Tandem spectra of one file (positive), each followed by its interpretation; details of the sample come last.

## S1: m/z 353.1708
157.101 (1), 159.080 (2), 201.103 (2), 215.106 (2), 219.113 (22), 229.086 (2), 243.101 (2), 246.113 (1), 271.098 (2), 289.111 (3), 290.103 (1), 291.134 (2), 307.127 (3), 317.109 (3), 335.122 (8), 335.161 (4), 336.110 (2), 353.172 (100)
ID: Best ion formula, uncertain: C17H25N2O6+. A better scan would help confirm this. RT 3.2 min.
Peak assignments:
- 157.101 C12H13+
- 159.080 C11H11O+
- 201.103 C12H13N2O+
- 215.106 C14H15O2+
- 219.113 C12H15N2O2+
- 229.086 C14H13O3+
- 243.101 C15H15O3+
- 246.113 C14H16NO3+
- 290.103 C15H16NO5+
- 291.134 C15H19N2O4+
- 335.161 C17H23N2O5+
- 353.172 precursor
Chance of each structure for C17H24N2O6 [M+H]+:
- CCn1c(=O)c(=O)n(CC(O)C(O)C(O)CO)c2cc(C)c(C)cc21 0.16
- COC(=O)CCN(CCOC(C)=O)c1cc(NC(C)=O)ccc1OC 0.05
- something else 0.79

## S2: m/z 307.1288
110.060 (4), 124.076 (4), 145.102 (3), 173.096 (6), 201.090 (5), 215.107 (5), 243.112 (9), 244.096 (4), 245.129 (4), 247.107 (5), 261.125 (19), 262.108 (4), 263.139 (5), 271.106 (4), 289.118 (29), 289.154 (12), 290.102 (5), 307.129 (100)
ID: Best ion formula, uncertain: C15H19N2O5+. RT 3.2 min.
Peak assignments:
- 110.060 C6H8NO+
- 124.076 C7H10NO+
- 173.096 C12H13O+
- 201.090 C13H13O2+
- 215.107 C14H15O2+
- 244.096 C14H14NO3+
- 245.129 C14H17N2O2+
- 247.107 C13H15N2O3+
- 262.108 C14H16NO4+
- 263.139 C14H19N2O3+
- 289.118 C15H17N2O4+
- 290.102 C15H16NO5+
- 307.129 precursor

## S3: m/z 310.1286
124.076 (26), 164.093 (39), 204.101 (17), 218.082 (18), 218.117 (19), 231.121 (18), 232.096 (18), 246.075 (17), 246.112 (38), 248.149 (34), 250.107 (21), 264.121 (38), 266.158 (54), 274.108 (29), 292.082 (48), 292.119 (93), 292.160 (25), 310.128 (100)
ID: Likely formula C15H19NO6 ([M+H]+, ion C15H20NO6+). A better scan would help confirm this. RT 3.2 min.
Peak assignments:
- 124.076 C7H10NO+
- 218.082 C12H12NO3+
- 218.117 C13H16NO2+
- 232.096 C13H14NO3+
- 246.112 C14H16NO3+
- 250.107 C13H16NO4+
- 274.108 C15H16NO4+
- 292.119 C15H18NO5+
- 310.128 precursor

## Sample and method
Source given for the study: environmental samples
Mass spectrometer: Q Exactive
Extract: solid phase extraction (PPL), methanol
Material: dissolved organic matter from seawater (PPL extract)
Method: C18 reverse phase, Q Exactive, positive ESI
Data set: Lab ETNP 2017 and 2018
Accession: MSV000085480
